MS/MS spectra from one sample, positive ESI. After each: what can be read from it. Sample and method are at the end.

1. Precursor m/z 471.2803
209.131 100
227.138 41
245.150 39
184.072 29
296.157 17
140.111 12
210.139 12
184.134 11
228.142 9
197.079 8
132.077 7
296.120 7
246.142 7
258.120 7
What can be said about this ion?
C22H39N4O7+; most likely C22H38N4O7 as [M+H]+. No structure assigned. A better scan would help confirm this. Estimated probability 0.71. It comes off at 177 s.

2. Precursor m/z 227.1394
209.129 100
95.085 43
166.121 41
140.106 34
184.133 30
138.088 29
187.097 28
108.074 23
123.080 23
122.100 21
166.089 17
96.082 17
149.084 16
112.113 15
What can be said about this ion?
Losses from the precursor: H2O to 209.129, HNCO to 184.133. Best ion formula, uncertain: C11H19N2O3+. Estimated probability 0.78. It comes off at 175 s.

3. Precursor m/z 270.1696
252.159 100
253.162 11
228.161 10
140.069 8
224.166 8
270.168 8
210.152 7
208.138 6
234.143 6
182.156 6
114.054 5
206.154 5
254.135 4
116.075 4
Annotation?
Losses from the precursor: H2O to 252.159, C2H2O to 228.161. C14H24NO4+; most likely C14H23NO4 as [M+H]+. No structure assigned. Estimated probability 0.82. It comes off at 183 s.

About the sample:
Source given for the study: animalia
Acquired on: maXis
Preparation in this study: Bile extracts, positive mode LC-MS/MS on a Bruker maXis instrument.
Material: bile
Method: positive mode LC-MS/MS, maXis
Data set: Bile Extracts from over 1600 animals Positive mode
